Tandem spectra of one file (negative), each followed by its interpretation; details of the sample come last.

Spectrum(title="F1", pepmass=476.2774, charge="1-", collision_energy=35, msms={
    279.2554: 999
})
The ion is C23H43NO7P-. A better scan would help confirm this. RT 78.7 min.

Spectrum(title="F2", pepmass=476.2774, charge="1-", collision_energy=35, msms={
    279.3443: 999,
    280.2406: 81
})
The ion is C23H43NO7P-. A better scan would help confirm this. Some main peaks are unassigned, so the spectrum may be mixed. RT 78.7 min.

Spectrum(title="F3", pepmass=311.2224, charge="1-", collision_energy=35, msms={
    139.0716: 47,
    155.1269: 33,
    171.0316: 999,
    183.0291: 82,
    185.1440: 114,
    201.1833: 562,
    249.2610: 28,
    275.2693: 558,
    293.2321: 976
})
Best ion formula, uncertain: C18H31O4-. Some main peaks are unassigned, so the spectrum may be mixed. RT 78.7 min.

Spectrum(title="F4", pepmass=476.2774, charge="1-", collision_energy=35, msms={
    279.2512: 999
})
The ion is C23H43NO7P-. A better scan would help confirm this. RT 78.7 min.

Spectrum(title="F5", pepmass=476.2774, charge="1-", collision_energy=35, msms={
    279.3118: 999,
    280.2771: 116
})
The ion is C23H43NO7P-. A better scan would help confirm this. RT 78.7 min.

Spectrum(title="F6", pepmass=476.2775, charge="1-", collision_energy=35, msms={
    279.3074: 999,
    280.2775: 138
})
The ion is C23H43NO7P-. A better scan would help confirm this. RT 78.8 min.

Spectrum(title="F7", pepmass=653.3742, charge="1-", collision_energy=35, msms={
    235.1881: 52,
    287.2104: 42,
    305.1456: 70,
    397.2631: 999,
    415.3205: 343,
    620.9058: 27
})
Best ion formula, uncertain: C31H57O14-. A better scan would help confirm this. RT 79.0 min.

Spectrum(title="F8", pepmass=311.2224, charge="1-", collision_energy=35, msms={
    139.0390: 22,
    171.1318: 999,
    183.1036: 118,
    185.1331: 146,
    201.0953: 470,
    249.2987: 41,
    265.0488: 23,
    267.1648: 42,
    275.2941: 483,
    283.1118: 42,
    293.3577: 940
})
Best ion formula, uncertain: C18H31O4-. Some main peaks are unassigned, so the spectrum may be mixed. RT 79.1 min.

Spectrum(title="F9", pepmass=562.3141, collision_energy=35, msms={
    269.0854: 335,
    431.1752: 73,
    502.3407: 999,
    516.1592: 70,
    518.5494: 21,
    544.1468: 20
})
Tentative formulas, best first: C27H49NO9P- (score 0.81, explains 58%). Top candidate: [M-H]- of C27H50NO9P. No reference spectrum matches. The spectrum may be mixed. RT 79.1 min.

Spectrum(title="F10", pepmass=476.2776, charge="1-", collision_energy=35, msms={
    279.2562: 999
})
Ion C23H43NO7P-, likely [M-H]- of C23H44NO7P; structure open. Class: Glycerophospholipids. A better scan would help confirm this. Confidence 0.92. RT 79.6 min.

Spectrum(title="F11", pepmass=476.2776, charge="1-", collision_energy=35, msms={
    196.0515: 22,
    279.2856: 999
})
The ion is C23H43NO7P-. A better scan would help confirm this. Some main peaks are unassigned, so the spectrum may be mixed. RT 79.6 min.

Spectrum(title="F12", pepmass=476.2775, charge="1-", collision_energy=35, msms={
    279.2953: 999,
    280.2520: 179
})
The ion is C23H43NO7P-. A better scan would help confirm this. RT 79.7 min.

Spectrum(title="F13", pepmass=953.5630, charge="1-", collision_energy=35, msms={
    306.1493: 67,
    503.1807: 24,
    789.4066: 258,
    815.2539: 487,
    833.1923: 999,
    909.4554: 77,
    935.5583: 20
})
Best ion formula, uncertain: C46H87N2O14P2-. This ion alone may not settle the call. Some main peaks are unassigned, so the spectrum may be mixed. RT 79.8 min.

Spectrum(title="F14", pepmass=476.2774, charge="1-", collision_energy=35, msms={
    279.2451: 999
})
A weak lead: LPE 18:2, C23H44NO7P, [M-H]-. A better scan would help confirm this. Confidence 0.69. RT 80.0 min.

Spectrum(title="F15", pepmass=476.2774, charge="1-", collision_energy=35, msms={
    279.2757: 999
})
The ion is C23H43NO7P-. A better scan would help confirm this. RT 80.0 min.

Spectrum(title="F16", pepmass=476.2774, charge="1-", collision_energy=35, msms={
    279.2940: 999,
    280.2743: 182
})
A weak lead: LPE 18:2, C23H44NO7P, [M-H]-. A better scan would help confirm this. Confidence 0.69. RT 80.0 min.

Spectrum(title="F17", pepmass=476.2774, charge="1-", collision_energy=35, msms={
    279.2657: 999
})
The ion is C23H43NO7P-. A better scan would help confirm this. RT 80.1 min.

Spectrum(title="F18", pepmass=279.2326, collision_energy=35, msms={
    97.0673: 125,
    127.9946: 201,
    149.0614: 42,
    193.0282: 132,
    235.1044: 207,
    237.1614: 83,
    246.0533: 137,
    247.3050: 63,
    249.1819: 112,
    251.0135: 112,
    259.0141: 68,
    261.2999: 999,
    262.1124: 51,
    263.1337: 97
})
Best ion formula, uncertain: C18H31O2-. A better scan would help confirm this. Some main peaks are unassigned, so the spectrum may be mixed. RT 80.1 min.

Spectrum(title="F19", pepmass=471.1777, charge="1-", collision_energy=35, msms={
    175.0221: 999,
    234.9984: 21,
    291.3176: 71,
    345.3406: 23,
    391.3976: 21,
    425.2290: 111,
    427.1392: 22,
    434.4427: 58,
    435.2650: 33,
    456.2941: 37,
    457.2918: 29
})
Tentative formulas, best first: C25H31N2O3S2- (score 0.08, explains 40%). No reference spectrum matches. RT 80.1 min.

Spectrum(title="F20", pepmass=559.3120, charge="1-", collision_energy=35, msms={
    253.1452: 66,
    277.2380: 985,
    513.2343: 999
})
Best ion formula, uncertain: C28H47O11-. Some main peaks are unassigned, so the spectrum may be mixed. RT 80.3 min.

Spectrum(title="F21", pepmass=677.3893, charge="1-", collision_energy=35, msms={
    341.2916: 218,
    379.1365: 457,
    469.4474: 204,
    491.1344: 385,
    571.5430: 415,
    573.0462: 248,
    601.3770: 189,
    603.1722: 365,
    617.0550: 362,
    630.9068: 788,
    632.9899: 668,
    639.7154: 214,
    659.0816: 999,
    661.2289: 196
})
Best ion formula, uncertain: C37H57O11-. A better scan would help confirm this. Some main peaks are unassigned, so the spectrum may be mixed. RT 80.3 min.

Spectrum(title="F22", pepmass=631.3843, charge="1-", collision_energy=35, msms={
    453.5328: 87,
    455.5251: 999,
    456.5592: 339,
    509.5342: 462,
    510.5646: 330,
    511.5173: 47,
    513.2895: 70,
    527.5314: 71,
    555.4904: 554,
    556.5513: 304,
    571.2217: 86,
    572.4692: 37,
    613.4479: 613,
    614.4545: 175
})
Best ion formula, uncertain: C36H55O9-. This ion alone may not settle the call. Some main peaks are unassigned, so the spectrum may be mixed. RT 80.4 min.

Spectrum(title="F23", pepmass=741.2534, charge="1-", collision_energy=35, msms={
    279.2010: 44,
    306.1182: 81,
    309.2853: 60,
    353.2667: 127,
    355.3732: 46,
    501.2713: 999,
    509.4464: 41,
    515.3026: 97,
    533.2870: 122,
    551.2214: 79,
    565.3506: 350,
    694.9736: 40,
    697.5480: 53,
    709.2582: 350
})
Best ion formula, uncertain: C38H41N6O6S2-. A better scan would help confirm this. RT 81.2 min.

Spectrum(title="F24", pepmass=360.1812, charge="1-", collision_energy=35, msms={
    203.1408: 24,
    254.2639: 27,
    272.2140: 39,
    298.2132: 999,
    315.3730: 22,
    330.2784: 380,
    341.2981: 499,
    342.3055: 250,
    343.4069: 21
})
Best ion formula, uncertain: C20H26NO5-. A better scan would help confirm this. Some main peaks are unassigned, so the spectrum may be mixed. RT 82.3 min.

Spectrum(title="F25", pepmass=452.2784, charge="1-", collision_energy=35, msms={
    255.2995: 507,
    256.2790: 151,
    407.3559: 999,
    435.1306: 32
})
Best ion formula, uncertain: C21H43NO7P-. A better scan would help confirm this. Some main peaks are unassigned, so the spectrum may be mixed. RT 82.3 min.

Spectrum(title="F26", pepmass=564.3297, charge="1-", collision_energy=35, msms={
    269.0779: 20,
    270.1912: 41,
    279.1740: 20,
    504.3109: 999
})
Best ion formula, uncertain: C27H51NO9P-. Confidence 0.86. RT 82.5 min.
Peaks: 504.3109 = C25H47NO7P-

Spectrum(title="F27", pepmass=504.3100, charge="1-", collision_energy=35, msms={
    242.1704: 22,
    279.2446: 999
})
Best ion formula, uncertain: C25H47NO7P-. This ion alone may not settle the call. Confidence 0.54. RT 82.7 min.

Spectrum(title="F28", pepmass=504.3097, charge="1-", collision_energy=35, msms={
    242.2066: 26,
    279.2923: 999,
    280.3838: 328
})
Best ion formula, uncertain: C25H47NO7P-. This ion alone may not settle the call. Confidence 0.68. RT 82.8 min.

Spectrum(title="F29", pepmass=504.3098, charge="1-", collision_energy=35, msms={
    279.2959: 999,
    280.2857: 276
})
The ion is C25H47NO7P-. A better scan would help confirm this. RT 82.8 min.

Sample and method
Listed for the study as a whole: Petroselinum crispum, blank sample
Mass spectrometer: LTQ-FT (Thermo Fisher Scientific)
Sample metadata: tissue: root; treatment: cultivation shelf grown; organism: Petroselinum crispum
Data set: LC-MS analysis of parsley
Accession: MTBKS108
